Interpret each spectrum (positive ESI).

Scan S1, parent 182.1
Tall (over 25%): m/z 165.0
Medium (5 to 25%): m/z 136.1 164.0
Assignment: Best ion formula, uncertain: C9H12NO3+. RT 11.0 min. Energy setting: 35.

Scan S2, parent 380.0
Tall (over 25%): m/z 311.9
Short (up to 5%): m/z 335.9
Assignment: Reads as inorganic or metal-containing ion. This scan alone may not settle the call. RT 11.1 min. Energy setting: 35.

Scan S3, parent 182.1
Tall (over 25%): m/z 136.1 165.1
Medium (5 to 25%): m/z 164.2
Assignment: Best ion formula, uncertain: C9H12NO3+. This scan alone may not settle the call. RT 11.1 min. Energy setting: 35.

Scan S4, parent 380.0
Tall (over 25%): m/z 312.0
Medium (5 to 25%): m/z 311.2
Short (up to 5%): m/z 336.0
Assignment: Reads as inorganic or metal-containing ion. This scan alone may not settle the call. RT 11.1 min. Energy setting: 35.

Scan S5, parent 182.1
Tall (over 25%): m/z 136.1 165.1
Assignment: Ion formula C9H12NO3+; adduct and structure open. This scan alone may not settle the call. RT 11.1 min. Energy setting: 35.

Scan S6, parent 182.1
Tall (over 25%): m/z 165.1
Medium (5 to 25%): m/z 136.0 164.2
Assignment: Best ion formula, uncertain: C9H12NO3+. This scan alone may not settle the call. RT 11.2 min. Energy setting: 35.

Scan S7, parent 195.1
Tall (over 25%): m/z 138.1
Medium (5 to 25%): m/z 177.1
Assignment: Best ion formula, uncertain: C8H11N4O2+. This scan alone may not settle the call. RT 11.2 min. Energy setting: 35.

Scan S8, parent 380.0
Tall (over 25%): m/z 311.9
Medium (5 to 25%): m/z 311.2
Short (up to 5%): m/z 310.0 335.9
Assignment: Reads as inorganic or metal-containing ion. This scan alone may not settle the call. RT 11.2 min. Energy setting: 35.

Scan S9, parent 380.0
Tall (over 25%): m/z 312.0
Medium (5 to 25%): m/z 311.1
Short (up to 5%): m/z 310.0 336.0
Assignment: Reads as inorganic or metal-containing ion. RT 11.3 min. Energy setting: 35.

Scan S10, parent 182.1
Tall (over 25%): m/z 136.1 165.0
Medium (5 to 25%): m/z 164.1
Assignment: Best ion formula, uncertain: C9H12NO3+. This scan alone may not settle the call. RT 11.3 min. Energy setting: 35.

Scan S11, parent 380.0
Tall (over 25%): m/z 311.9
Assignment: Reads as inorganic or metal-containing ion. This scan alone may not settle the call. RT 11.3 min. Energy setting: 35.

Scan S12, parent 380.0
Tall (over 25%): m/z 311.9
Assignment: Reads as inorganic or metal-containing ion. This scan alone may not settle the call. RT 11.3 min. Energy setting: 35.

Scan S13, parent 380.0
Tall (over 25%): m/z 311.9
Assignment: Reads as inorganic or metal-containing ion. This scan alone may not settle the call. RT 11.3 min. Energy setting: 35.

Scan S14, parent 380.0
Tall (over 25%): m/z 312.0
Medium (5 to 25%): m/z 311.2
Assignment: Reads as inorganic or metal-containing ion. RT 11.6 min. Energy setting: 35.

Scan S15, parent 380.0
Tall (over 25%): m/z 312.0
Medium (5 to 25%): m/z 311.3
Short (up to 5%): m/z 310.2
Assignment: Reads as inorganic or metal-containing ion. This scan alone may not settle the call. RT 11.7 min. Energy setting: 35.

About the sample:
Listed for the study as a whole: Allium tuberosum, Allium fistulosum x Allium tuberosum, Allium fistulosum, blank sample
Instrument: LTQ-FT (Thermo Fisher Scientific)
Sample: cultivar: Nakamidori; organism: Allium fistulosum x Allium tuberosum; tissue: leaf
Study: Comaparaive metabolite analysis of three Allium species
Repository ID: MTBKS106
